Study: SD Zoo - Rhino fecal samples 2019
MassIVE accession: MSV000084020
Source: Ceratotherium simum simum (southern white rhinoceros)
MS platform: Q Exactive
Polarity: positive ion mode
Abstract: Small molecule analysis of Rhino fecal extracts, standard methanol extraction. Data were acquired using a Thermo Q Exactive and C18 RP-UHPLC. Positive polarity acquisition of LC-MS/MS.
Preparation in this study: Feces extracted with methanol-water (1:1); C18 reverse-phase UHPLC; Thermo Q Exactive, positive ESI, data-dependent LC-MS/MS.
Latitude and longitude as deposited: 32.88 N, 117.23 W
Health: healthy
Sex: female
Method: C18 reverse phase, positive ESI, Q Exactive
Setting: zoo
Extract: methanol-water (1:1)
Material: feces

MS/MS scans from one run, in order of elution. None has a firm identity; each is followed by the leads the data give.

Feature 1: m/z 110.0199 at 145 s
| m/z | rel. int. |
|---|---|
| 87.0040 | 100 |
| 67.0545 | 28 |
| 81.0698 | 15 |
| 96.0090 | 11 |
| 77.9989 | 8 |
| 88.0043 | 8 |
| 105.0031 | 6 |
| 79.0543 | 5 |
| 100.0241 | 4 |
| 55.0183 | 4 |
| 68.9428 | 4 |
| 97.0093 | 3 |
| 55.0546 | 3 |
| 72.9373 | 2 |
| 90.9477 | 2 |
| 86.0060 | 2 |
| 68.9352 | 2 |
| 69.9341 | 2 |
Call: Probably not a sample metabolite as such: magnesium adduct ion, MgC2H4N3O+. This scan alone may not settle the call. Estimated probability 0.90.

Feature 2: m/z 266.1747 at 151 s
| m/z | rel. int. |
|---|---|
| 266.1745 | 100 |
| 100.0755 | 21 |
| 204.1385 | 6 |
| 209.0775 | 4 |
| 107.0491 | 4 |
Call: Likely formula C15H23NO3 ([M+H]+, ion C15H24NO3+). Estimated probability 0.89.
Peaks: 266.1745 precursor; 204.1385 C13H18NO+; 107.0491 C7H7O+; 100.0755 C5H10NO+

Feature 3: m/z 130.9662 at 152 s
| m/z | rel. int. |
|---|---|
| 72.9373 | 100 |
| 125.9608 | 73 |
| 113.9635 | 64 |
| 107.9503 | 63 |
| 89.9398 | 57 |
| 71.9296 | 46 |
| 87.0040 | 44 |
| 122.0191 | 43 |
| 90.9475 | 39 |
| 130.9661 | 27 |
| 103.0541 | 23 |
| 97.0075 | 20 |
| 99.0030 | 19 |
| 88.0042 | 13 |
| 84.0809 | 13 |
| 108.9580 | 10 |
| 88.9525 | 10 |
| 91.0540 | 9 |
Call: Probably not a sample metabolite as such: iron adduct ion, FeC2H5NO2+. Estimated probability 0.97.

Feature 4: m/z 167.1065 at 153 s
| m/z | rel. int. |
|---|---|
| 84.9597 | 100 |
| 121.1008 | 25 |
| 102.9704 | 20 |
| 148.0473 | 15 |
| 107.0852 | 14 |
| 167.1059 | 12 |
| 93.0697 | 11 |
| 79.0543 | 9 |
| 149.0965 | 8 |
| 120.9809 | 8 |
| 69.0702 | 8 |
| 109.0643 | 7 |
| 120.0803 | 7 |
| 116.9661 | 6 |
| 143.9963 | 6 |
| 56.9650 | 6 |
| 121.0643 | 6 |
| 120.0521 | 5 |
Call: Composition C10H15O2+; not identified further. This scan alone may not settle the call. Much of the strong signal is not assigned to this ion.

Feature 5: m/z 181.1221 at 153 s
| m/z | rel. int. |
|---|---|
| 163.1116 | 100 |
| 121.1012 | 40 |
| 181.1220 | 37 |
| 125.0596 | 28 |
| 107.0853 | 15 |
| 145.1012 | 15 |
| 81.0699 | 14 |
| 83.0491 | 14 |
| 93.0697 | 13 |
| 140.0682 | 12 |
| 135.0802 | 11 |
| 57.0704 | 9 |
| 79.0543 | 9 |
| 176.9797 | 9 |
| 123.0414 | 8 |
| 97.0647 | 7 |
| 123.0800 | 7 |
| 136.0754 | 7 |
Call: Likely formula C11H16O2 ([M+H]+, ion C11H17O2+). Estimated probability 0.88.
Candidates for C11H16O2 [M+H]+, with the chance of each: Dihydroactinidiolide, CC1(C)CCCC2(C)OC(=O)C=C12 30%; 4-(4-methylpent-3-enyl)-2,3-dihydropyran-6-one, CC(C)=CCCC1=CC(=O)OCC1 5%; not listed 65%
Peaks: 181.1220 precursor; 163.1116 C11H15O+; 145.1012 C11H13+; 135.0802 C9H11O+; 125.0596 C7H9O2+; 123.0800 C8H11O+; 121.1012 C9H13+; 107.0853 C8H11+; 97.0647 C6H9O+; 93.0697 C7H9+; 83.0491 C5H7O+; 81.0699 C6H9+; 79.0543 C6H7+; 57.0704 C4H9+

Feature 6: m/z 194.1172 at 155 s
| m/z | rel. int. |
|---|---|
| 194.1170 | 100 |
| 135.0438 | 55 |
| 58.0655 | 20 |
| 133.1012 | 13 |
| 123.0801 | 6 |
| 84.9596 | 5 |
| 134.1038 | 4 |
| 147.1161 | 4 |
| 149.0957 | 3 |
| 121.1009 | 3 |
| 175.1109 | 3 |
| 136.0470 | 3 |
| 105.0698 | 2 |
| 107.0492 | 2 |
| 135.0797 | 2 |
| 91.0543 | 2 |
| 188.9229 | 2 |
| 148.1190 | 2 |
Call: [M]+ of C11H16NO2; best candidate, uncertain: (4-carboxyphenyl)methyl-trimethylazanium, C[N+](C)(C)Cc1ccc(C(=O)O)cc1. Estimated probability 0.52.
Candidates for C11H16NO2 [M]+, with the chance of each: (4-carboxyphenyl)methyl-trimethylazanium, C[N+](C)(C)Cc1ccc(C(=O)O)cc1 52%; (3-carboxyphenyl)methyl-trimethylazanium, C[N+](C)(C)Cc1cccc(C(=O)O)c1 6%; not listed 42%
Peaks: 194.1170 precursor; 149.0957 C10H13O+; 135.0438 C8H7O2+; 133.1012 C10H13+; 123.0801 C8H11O+; 121.1009 C9H13+; 105.0698 C8H9+; 58.0655 C3H8N+

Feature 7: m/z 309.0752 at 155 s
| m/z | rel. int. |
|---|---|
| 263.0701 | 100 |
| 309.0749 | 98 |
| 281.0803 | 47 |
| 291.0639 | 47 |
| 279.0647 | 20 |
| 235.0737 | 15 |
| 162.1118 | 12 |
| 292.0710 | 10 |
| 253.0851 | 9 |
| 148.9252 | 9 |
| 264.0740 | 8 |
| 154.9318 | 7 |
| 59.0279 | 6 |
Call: Likely formula C18H12O5 ([M+H]+, ion C18H13O5+). Estimated probability 0.74.
Candidates for C18H12O5 [M+H]+, with the chance of each: 4,9,11-trihydroxy-2-methyl-11H-benzo[b]fluorene-5,10-dione, Cc1cc(O)c2c(c1)C(O)C1=C2C(=O)c2cccc(O)c2C1=O 6%; Lagumycin B, Cc1cc(O)c2c(c1)COC1=C2C(=O)c2cccc(O)c2C1=O 5%; not listed 89%
Peaks: 309.0749 precursor; 291.0639 C18H11O4+; 281.0803 C17H13O4+; 279.0647 C17H11O4+; 263.0701 C17H11O3+; 253.0851 C16H13O3+

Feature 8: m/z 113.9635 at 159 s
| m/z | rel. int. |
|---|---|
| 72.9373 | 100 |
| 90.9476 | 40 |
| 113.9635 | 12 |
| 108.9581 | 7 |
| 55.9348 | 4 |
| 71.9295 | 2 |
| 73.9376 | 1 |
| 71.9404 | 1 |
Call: Probably not a sample metabolite as such: iron adduct ion, FeC2H4NO+. Estimated probability 0.97.

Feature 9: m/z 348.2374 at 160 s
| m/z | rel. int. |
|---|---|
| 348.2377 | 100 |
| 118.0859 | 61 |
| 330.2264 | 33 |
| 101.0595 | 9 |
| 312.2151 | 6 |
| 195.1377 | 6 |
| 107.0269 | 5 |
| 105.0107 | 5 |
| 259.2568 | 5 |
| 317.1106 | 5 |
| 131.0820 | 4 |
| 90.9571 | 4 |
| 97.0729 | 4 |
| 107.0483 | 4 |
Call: Ion formula probably C17H34NO6+. This scan alone may not settle the call. Estimated probability 0.83.
Candidates for C17H33NO6 [M+H]+, with the chance of each: CCC(C)CCC(=O)C(O)C(O)C(O)C(O)C(=O)NCC(C)CC 16%; not listed 84%
Peaks: 348.2377 precursor; 330.2264 C17H32NO5+; 118.0859 C5H12NO2+; 107.0483 C7H7O+; 101.0595 C5H9O2+

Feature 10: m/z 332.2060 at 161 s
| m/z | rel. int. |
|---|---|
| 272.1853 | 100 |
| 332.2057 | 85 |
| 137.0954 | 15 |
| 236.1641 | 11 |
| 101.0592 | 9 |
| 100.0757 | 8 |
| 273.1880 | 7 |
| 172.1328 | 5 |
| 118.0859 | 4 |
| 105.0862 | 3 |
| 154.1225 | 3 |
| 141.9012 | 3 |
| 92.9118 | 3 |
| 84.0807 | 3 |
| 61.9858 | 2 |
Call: Likely formula C16H29NO6 ([M+H]+, ion C16H30NO6+). Estimated probability 0.78.
Peaks: 332.2057 precursor; 272.1853 C14H26NO4+; 236.1641 C14H22NO2+; 172.1328 C9H18NO2+; 137.0954 C9H13O+; 101.0592 C5H9O2+; 100.0757 C5H10NO+

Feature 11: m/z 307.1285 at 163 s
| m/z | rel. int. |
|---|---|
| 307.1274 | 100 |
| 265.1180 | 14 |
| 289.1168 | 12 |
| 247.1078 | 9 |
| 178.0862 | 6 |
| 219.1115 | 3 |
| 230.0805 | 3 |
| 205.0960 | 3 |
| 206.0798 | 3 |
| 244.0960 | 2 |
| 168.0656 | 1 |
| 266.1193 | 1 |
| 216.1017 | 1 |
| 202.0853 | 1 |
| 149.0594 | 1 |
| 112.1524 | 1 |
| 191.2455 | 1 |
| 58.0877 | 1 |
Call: Likely formula C15H18N2O5 ([M+H]+, ion C15H19N2O5+). Estimated probability 0.88.
Peaks: 307.1274 precursor; 265.1180 C13H17N2O4+; 247.1078 C13H15N2O3+; 244.0960 C14H14NO3+; 230.0805 C13H12NO3+; 219.1115 C12H15N2O2+; 216.1017 C13H14NO2+; 205.0960 C11H13N2O2+; 202.0853 C12H12NO2+; 178.0862 C10H12NO2+; 168.0656 C8H10NO3+; 149.0594 C9H9O2+

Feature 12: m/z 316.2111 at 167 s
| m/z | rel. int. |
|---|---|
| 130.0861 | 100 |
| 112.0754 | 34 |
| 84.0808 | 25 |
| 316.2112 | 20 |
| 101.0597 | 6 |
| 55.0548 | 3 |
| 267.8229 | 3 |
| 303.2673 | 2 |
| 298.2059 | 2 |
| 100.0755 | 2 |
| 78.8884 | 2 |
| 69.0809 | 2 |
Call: Likely formula C16H29NO5 ([M+H]+, ion C16H30NO5+). Estimated probability 0.73.
Peaks: 316.2112 precursor; 130.0861 C6H12NO2+; 112.0754 C6H10NO+; 101.0597 C5H9O2+; 84.0808 C5H10N+

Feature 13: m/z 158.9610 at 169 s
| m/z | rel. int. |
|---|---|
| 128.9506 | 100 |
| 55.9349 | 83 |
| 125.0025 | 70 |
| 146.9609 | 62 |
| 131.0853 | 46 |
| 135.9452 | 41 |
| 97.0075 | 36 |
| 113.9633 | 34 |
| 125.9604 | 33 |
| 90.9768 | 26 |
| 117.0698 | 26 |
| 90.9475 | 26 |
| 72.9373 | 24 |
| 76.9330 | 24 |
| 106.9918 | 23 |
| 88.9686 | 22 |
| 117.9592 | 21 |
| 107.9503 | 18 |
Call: Likely inorganic or metal-containing ion. Estimated probability 0.80.

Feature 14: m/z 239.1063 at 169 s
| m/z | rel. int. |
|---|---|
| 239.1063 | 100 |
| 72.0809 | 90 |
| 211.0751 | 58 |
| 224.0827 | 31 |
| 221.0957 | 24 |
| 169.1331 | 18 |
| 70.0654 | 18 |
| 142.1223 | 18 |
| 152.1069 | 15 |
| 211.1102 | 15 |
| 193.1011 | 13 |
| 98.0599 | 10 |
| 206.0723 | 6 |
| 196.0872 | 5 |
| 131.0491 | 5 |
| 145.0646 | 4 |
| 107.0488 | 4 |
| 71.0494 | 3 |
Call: Losses from the precursor: H2O to 221.0957, C2H4 to 211.0751, CH2O2 to 193.1011. Fragments with one fitting formula: 142.1223 C8H16NO+, 72.0809 C4H10N+, 70.0654 C4H8N+. Possible markers: 70.0654 (proline immonium). No confident formula. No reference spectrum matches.

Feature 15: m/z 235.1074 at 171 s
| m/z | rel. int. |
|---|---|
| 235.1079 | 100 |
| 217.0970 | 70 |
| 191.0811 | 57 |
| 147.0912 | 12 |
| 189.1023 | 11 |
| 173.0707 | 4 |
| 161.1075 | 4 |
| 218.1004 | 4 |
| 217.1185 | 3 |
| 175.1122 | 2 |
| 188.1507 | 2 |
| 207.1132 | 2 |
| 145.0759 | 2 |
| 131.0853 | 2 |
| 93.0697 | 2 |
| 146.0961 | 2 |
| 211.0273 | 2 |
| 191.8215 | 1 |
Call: [M+H]+ of C12H14N2O3; best candidate, uncertain: 4-(2-hydroxyethyl)-6,7-dimethyl-1H-quinoxaline-2,3-dione, Cc1cc2[nH]c(=O)c(=O)n(CCO)c2cc1C. Estimated probability 0.57.
Candidates for C12H14N2O3 [M+H]+, with the chance of each: 4-(2-hydroxyethyl)-6,7-dimethyl-1H-quinoxaline-2,3-dione, Cc1cc2[nH]c(=O)c(=O)n(CCO)c2cc1C 57%; not listed 43%
Peaks: 235.1079 precursor; 217.0970 C12H13N2O2+; 191.0811 C10H11N2O2+; 189.1023 C11H13N2O+; 173.0707 C10H9N2O+; 161.1075 C10H13N2+; 147.0912 C9H11N2+

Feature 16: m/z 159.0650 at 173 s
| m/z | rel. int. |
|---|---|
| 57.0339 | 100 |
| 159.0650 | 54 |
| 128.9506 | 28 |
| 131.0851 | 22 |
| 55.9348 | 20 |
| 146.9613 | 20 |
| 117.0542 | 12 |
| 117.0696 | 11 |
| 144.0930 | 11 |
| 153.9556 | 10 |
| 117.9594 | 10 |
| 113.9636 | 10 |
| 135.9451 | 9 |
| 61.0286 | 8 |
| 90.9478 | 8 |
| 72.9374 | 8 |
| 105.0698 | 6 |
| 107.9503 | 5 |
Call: Ion formula probably C7H11O4+. May be an in-source fragment.

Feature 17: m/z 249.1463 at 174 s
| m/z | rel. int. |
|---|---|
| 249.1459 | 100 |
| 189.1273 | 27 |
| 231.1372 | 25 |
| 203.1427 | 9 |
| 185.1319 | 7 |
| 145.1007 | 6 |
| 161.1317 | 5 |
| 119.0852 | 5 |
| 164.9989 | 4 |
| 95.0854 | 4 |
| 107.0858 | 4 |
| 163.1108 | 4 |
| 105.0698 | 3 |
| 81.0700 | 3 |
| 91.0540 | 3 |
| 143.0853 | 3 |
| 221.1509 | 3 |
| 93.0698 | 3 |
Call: Ion formula probably C13H22NaO3+. This ion alone may not settle the call. Estimated probability 0.68.
Peaks: 249.1459 precursor; 221.1509 C12H22NaO2+; 189.1273 C13H17O+; 163.1108 C11H15O+; 161.1317 C12H17+; 145.1007 C11H13+; 143.0853 C11H11+; 119.0852 C9H11+; 107.0858 C8H11+; 105.0698 C8H9+; 95.0854 C7H11+; 93.0698 C7H9+; 91.0540 C7H7+; 81.0700 C6H9+

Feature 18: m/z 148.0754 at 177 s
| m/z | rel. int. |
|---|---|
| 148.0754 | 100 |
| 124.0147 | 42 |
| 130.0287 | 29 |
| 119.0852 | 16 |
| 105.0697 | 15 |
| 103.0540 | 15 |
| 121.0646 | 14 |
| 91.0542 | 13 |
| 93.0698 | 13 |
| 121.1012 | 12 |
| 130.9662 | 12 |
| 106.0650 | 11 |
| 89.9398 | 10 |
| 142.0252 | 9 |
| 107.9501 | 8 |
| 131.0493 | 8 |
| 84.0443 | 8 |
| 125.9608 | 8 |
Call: Composition C9H10NO+; not identified further.

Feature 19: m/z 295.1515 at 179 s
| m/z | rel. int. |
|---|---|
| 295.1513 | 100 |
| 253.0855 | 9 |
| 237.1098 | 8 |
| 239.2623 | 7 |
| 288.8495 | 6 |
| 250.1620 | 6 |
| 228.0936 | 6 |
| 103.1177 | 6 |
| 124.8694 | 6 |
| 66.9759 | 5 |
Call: Ion formula probably C14H24NaO5+. This scan alone may not settle the call.

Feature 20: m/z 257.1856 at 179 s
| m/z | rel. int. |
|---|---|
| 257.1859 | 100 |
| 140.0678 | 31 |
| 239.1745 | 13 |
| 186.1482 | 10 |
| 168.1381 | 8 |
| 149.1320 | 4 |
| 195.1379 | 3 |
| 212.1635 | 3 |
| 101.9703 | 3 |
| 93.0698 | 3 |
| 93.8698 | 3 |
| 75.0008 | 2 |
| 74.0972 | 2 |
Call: Composition C13H25N2O3+; not identified further. Estimated probability 0.91.
Peaks: 257.1859 precursor; 239.1745 C13H23N2O2+; 212.1635 C12H22NO2+; 195.1379 C12H19O2+; 186.1482 C10H20NO2+; 168.1381 C10H18NO+; 149.1320 C11H17+; 93.0698 C7H9+; 74.0972 C4H12N+

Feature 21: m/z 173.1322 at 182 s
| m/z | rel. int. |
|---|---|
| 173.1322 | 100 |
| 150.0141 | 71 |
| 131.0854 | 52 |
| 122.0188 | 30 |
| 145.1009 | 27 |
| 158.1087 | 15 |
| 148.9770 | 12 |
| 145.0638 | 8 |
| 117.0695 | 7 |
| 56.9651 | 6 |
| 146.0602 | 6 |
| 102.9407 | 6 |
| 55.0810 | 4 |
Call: Composition C13H17+; not identified further. This scan alone may not settle the call.

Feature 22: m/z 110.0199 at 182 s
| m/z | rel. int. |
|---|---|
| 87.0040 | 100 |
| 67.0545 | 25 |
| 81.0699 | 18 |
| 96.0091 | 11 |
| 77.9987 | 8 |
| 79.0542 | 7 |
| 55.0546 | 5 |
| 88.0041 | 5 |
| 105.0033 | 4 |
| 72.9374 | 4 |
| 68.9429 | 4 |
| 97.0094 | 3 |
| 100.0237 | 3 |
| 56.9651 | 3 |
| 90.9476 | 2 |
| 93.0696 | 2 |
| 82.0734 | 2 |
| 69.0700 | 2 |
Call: No confident formula. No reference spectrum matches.

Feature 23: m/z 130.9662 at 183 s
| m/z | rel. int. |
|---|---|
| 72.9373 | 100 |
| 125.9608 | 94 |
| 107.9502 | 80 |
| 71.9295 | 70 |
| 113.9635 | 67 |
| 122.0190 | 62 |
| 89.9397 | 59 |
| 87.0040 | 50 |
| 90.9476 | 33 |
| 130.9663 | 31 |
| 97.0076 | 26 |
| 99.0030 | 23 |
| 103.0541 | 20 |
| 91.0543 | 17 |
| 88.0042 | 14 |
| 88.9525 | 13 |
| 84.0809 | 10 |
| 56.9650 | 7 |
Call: Probably not a sample metabolite as such: iron adduct ion, FeC2H5NO2+. Estimated probability 0.97.

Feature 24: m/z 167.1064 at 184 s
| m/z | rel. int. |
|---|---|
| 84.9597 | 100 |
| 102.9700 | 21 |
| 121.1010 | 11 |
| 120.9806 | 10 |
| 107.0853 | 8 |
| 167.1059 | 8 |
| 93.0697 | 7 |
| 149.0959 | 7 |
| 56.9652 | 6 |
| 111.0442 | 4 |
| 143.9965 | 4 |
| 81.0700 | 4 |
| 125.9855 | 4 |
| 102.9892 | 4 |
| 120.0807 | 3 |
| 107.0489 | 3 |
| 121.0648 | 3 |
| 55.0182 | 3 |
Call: Ion formula probably C10H15O2+. Much of the strong signal is not assigned to this ion.

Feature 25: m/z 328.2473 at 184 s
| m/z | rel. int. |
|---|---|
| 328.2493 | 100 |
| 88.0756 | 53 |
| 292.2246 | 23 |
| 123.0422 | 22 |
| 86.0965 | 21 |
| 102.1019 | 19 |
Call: Ion formula probably C18H34NO4+. This scan alone may not settle the call. Estimated probability 0.83.
Peaks: 328.2493 precursor; 88.0756 C4H10NO+; 86.0965 C5H12N+
